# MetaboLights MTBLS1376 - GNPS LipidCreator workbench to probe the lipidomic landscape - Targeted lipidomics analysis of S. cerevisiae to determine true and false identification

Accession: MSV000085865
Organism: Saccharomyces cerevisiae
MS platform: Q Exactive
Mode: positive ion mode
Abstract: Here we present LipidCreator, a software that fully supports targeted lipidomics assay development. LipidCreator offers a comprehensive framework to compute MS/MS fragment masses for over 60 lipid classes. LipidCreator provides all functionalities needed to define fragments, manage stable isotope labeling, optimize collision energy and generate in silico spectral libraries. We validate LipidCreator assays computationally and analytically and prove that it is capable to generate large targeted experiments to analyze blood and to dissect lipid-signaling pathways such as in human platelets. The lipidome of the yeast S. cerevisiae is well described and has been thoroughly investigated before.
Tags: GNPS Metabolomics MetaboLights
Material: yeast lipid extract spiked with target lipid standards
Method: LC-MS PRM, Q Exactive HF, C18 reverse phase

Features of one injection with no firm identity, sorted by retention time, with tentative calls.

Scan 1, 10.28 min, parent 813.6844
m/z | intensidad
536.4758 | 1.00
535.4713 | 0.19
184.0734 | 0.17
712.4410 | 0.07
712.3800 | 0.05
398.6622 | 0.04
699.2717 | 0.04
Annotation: Tentative composition C47H94N2O6P+.

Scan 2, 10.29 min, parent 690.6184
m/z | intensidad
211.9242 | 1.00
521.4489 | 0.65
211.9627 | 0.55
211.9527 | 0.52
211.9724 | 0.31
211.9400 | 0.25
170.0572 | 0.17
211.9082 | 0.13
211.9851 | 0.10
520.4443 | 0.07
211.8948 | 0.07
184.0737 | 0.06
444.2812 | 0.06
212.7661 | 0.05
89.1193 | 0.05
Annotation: Reads as inorganic or metal-containing ion.

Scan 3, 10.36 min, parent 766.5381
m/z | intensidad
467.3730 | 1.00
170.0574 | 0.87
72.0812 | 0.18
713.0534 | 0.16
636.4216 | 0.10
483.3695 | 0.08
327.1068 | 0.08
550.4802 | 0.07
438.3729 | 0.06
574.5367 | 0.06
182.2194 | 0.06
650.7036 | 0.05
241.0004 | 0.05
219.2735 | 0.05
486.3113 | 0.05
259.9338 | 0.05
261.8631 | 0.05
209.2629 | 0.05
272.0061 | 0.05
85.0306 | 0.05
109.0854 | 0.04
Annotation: Ion C43H77NO8P+, likely [M+H]+ of C43H76NO8P; structure open.
Annotated peaks: 72.0812 C4H10N+; 170.0574 C4H13NO4P+; 438.3729 C30H48NO+; 467.3730 C28H51O5+; 574.5367 C41H68N+ (C2H9O8P lost)

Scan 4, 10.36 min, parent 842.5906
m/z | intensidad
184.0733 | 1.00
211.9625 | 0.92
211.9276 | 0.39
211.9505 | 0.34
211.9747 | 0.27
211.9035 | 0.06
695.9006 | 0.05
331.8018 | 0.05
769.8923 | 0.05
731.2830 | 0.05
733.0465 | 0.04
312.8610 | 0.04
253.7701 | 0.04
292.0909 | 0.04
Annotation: Tentative composition C46H85NO10P+. This scan alone may not settle the call. Much of the strong signal is not assigned to this ion.

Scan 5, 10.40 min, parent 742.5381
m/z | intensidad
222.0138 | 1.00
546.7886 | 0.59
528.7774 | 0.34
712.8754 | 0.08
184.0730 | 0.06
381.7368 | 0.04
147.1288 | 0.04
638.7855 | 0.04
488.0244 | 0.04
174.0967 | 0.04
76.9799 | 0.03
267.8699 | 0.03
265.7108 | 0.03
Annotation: Tentative composition C41H77NO8P+. The call may need more than this one scan.

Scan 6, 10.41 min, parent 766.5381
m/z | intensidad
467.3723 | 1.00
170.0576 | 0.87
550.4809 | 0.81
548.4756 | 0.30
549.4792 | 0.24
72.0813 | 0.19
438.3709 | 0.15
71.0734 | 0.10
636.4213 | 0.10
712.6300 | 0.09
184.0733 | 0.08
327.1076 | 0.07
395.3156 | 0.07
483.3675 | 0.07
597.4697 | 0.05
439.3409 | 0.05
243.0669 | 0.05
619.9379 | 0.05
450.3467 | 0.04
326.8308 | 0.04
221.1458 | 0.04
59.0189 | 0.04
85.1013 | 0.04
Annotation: [M+H]+ of C43H76NO8P; a weak lead is CCC=CCC=CCC=CCCCCCCCC(=O)OC(COC(=O)CCCCCCCC=CCC=CCCCCC)COP(=O)(O)OCCN(C)C or something close to it. Class: Glycerophospholipids.
Annotated peaks: 72.0813 C4H10N+; 170.0576 C4H13NO4P+; 184.0733 C5H15NO4P+; 395.3156 C24H43O4+; 438.3709 C23H53NO4P+; 439.3409 C26H47O5+; 467.3723 C28H51O5+

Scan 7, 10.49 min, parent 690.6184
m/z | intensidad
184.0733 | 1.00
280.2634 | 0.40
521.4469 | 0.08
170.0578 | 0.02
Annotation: Reads as inorganic or metal-containing ion. This scan alone may not settle the call.

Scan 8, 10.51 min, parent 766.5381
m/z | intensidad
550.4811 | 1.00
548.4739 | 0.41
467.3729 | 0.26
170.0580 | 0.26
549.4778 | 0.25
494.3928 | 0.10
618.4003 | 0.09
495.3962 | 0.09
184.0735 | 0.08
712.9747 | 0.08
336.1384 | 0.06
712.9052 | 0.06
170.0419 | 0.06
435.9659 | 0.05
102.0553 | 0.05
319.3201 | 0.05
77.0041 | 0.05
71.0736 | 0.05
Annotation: Ion formula C43H77NO8P+; adduct and structure open.

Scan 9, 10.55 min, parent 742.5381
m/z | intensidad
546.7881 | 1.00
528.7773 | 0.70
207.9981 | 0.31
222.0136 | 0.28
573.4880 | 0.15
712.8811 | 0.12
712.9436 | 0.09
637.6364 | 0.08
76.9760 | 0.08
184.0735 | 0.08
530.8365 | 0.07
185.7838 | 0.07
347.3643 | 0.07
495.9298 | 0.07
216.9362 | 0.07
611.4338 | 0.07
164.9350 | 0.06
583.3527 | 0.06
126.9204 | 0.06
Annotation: Tentative composition C41H77NO8P+. Much of the strong signal is not assigned to this ion.

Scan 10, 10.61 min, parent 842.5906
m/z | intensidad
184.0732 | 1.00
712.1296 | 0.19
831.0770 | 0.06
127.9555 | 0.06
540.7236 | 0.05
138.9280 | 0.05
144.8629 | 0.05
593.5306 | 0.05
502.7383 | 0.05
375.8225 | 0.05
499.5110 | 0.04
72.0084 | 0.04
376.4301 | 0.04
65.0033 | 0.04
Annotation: Tentative composition C46H85NO10P+.
Annotated peaks: 72.0084 C2H2NO2+; 184.0732 C5H15NO4P+; 593.5306 C41H69O2+

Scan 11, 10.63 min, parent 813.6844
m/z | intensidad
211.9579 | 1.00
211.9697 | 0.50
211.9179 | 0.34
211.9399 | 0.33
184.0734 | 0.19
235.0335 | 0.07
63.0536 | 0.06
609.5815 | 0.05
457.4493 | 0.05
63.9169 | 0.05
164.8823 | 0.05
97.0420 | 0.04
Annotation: Tentative composition C47H94N2O6P+. This scan alone may not settle the call. Much of the strong signal is not assigned to this ion.

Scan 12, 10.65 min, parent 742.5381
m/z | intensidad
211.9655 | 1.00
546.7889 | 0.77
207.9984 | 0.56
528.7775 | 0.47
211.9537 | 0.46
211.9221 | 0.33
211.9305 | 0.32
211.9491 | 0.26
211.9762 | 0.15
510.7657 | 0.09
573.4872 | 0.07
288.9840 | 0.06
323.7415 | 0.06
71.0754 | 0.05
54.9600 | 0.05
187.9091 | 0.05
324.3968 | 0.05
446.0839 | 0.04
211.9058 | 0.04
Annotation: Tentative composition C41H77NO8P+. The call may need more than this one scan. Much of the strong signal is not assigned to this ion.

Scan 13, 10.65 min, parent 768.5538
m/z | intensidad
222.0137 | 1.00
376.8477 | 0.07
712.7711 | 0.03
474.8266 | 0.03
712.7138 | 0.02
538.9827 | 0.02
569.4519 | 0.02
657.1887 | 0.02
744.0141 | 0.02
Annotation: Tentative composition C43H79NO8P+.

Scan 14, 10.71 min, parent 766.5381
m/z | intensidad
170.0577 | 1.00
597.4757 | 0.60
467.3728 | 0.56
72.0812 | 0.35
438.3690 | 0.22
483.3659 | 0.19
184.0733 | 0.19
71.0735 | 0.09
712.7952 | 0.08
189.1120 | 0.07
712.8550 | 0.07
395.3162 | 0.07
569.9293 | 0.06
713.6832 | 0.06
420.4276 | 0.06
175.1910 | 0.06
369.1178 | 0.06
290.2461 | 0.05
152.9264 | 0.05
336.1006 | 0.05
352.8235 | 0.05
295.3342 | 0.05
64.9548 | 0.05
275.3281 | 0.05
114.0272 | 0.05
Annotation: [M+H]+ of C43H76NO8P; a weak lead is CCC=CCC=CCC=CCC=CCCCCC(=O)OC(COC(=O)CCCCCCCC=CCCCCCCCC)COP(=O)(O)OCCN(C)C or something close to it. Class: Glycerophospholipids.
Annotated peaks: 72.0812 C4H10N+; 170.0577 C4H13NO4P+; 184.0733 C5H15NO4P+; 189.1120 C9H17O4+; 336.1006 C16H19NO5P+; 395.3162 C24H43O4+; 467.3728 C28H51O5+; 597.4757 C38H63NO4+•

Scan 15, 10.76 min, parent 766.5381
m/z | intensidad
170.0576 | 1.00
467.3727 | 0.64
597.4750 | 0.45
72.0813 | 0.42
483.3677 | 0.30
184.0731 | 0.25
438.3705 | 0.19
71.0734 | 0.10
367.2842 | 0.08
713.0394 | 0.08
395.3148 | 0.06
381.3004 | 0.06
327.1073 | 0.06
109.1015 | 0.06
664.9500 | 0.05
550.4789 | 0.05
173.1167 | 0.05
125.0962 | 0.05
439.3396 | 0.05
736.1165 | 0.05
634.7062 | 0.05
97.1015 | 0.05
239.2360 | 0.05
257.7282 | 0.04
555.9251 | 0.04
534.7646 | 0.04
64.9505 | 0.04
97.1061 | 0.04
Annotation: [M+H]+ of C43H76NO8P; a weak lead is CCC=CCC=CCC=CCC=CCCCCC(=O)OC(COC(=O)CCCCCCCC=CCCCCCCCC)COP(=O)(O)OCCN(C)C or something close to it. Class: Glycerophospholipids.
Annotated peaks: 72.0813 C4H10N+; 97.1015 C7H13+; 109.1015 C8H13+; 125.0962 C8H13O+; 170.0576 C4H13NO4P+; 173.1167 C9H17O3+; 184.0731 C5H15NO4P+; 367.2842 C22H39O4+; 381.3004 C23H41O4+; 395.3148 C24H43O4+; 438.3705 C23H53NO4P+; 467.3727 C28H51O5+

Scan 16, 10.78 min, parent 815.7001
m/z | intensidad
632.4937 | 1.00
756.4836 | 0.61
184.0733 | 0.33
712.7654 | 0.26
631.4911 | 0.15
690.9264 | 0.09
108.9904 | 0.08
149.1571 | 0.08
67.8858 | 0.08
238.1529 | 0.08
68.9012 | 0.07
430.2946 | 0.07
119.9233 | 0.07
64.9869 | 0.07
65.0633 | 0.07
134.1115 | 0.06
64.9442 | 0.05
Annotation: Ion formula C47H96N2O6P+; adduct and structure open.
